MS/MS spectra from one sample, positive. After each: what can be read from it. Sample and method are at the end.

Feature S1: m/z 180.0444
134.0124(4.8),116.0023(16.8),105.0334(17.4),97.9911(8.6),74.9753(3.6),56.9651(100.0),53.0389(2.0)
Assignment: Likely calcium adduct ion: CaC6H10N3O+. RT 762 s.

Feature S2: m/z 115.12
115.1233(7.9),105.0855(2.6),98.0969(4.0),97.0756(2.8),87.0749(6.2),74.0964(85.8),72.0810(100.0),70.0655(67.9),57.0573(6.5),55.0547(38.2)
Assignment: No confident match or formula. RT 734 s.

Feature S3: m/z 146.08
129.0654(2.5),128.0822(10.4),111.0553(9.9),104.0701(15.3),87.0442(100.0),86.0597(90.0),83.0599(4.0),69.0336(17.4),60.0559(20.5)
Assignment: By mass alone: 104.0701 C4H10NO2+, 87.0442 C4H7O2+, 86.0597 C4H8NO+, 69.0336 C4H5O+. RT 743 s.

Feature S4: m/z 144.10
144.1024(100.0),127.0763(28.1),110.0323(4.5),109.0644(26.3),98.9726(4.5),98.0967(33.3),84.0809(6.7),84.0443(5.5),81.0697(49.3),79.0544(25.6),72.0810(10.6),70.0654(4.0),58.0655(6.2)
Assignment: By mass alone: 84.0443 C4H6NO+, 81.0697 C6H9+, 72.0810 C4H10N+, 70.0654 C4H8N+. RT 764 s.

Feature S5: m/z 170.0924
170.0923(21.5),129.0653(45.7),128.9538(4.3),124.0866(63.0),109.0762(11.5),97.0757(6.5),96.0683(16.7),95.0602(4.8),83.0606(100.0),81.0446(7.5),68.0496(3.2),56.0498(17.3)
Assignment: By mass alone: 124.0866 C6H10N3+, 109.0762 C6H9N2+, 97.0757 C5H9N2+, 83.0606 C4H7N2+, 81.0446 C4H5N2+, 56.0498 C3H6N+. RT 735 s.

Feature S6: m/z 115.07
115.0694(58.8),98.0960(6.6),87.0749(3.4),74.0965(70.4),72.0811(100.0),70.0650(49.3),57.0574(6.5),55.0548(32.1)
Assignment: Unknown. RT 767 s.

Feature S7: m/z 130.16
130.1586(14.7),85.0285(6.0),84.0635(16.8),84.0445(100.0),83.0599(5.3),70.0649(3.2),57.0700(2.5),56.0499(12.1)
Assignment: Not annotated. RT 743 s.

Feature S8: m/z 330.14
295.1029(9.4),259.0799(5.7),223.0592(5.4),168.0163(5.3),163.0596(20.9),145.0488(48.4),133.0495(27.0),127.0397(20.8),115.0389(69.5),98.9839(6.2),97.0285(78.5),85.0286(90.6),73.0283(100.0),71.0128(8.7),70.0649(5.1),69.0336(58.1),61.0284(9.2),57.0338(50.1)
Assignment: By mass alone: 133.0495 C5H9O4+, 115.0389 C5H7O3+, 97.0285 C5H5O2+, 85.0286 C4H5O2+, 73.0283 C3H5O2+, 71.0128 C3H3O2+, 70.0649 C4H8N+, 69.0336 C4H5O+, 61.0284 C2H5O2+, 57.0338 C3H5O+. RT 733 s.

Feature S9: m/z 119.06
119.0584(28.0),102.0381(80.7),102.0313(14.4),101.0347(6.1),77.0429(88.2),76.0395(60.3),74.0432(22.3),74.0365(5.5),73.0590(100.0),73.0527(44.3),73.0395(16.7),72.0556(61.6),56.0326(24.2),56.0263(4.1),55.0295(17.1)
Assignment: By mass alone: 55.0295 C2H3N2+. RT 770 s.

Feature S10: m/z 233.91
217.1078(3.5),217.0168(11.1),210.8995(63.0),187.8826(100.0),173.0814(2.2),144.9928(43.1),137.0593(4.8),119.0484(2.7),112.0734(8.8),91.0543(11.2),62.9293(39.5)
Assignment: Reads as inorganic or metal-containing ion. RT 758 s.

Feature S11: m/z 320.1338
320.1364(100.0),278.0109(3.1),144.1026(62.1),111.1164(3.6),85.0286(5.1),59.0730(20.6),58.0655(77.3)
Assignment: By mass alone: 85.0286 C4H5O2+, 58.0655 C3H8N+. RT 772 s.

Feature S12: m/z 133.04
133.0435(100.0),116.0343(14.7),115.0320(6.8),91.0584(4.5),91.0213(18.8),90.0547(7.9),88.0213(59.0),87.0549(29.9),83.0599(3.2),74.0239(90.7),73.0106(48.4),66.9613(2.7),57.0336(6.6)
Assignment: By mass alone: 57.0336 C3H5O+. RT 747 s.

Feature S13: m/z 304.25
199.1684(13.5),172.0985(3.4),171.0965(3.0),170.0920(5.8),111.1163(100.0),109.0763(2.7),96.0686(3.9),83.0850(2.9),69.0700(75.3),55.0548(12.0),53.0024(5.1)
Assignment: By mass alone: 111.1163 C8H15+, 69.0700 C5H9+, 55.0548 C4H7+. RT 755 s.

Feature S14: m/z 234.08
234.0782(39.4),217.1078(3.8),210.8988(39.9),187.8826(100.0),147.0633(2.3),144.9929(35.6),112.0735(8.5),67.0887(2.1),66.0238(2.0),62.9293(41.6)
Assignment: Reads as inorganic or metal-containing ion. RT 737 s.

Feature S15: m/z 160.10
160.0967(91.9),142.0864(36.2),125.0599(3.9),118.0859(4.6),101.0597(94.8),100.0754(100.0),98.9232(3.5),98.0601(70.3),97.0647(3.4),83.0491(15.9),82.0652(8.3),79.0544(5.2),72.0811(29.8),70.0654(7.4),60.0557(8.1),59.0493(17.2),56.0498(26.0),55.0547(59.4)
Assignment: No annotation. RT 753 s.

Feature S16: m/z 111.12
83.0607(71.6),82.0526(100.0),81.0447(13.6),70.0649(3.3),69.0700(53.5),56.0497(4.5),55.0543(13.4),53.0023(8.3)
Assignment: Not annotated. RT 734 s.

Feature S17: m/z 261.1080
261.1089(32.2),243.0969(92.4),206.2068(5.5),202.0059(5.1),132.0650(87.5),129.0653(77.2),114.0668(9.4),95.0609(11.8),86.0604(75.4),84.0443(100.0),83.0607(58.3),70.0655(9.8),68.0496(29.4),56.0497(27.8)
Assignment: By mass alone: 95.0609 C5H7N2+, 86.0604 C4H8NO+, 84.0443 C4H6NO+, 83.0607 C4H7N2+, 70.0655 C4H8N+, 68.0496 C4H6N+, 56.0497 C3H6N+. Often a marker: 84.0443 (glutamate or glutamine fragment); isomers are possible. RT 754 s.

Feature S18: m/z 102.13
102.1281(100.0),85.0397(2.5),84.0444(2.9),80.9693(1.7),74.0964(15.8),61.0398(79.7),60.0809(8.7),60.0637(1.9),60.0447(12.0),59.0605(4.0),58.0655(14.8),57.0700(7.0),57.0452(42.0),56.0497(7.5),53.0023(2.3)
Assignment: By mass alone: 58.0655 C3H8N+. RT 736 s.

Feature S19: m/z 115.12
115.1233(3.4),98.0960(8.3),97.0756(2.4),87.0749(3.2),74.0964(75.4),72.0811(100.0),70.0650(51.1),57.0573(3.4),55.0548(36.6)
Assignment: No annotation. RT 751 s.

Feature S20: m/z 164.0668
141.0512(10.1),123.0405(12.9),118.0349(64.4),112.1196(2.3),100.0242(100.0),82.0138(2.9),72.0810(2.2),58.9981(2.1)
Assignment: Likely magnesium adduct ion: MgC6H10N3O+. RT 740 s.

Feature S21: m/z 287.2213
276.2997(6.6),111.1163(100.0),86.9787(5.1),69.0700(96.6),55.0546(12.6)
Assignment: By mass alone: 111.1163 C8H15+, 69.0700 C5H9+, 55.0546 C4H7+. RT 745 s.

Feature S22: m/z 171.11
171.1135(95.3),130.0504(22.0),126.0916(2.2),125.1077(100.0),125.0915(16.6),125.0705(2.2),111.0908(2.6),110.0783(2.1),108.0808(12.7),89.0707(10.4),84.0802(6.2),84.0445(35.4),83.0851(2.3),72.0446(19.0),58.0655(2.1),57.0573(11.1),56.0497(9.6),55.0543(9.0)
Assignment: By mass alone: 89.0707 C3H9N2O+. RT 749 s.

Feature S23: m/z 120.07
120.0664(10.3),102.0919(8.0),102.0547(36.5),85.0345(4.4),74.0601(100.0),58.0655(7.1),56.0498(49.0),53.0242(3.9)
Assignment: By mass alone: 58.0655 C3H8N+. RT 757 s.

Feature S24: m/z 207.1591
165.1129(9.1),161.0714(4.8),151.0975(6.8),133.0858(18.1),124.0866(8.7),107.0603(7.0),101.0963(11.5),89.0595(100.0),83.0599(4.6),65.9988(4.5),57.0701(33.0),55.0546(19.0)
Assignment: By mass alone: 151.0975 C7H11N4+, 133.0858 C6H13O3+, 124.0866 C6H10N3+, 107.0603 C6H7N2+, 101.0963 C6H13O+, 89.0595 C4H9O2+, 57.0701 C4H9+. Often a marker: 133.0858 (polyethylene glycol unit), 89.0595 (polyethylene glycol unit); isomers are possible. RT 760 s.

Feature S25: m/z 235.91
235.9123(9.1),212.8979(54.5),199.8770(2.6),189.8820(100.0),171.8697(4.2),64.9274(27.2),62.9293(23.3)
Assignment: Reads as inorganic or metal-containing ion. RT 759 s.

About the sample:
Organism or sample type: Homo sapiens
Instrument: Q Exactive
Preparation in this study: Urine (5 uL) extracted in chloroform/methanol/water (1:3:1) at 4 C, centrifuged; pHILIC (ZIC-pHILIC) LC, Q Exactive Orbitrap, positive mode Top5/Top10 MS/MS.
Smoking: Smoker
Material: urine
Clinical group: resistant hypertension patients
Method: pHILIC, Q Exactive, positive mode MS/MS
Extract: chloroform/methanol/water (1:3:1)
Study: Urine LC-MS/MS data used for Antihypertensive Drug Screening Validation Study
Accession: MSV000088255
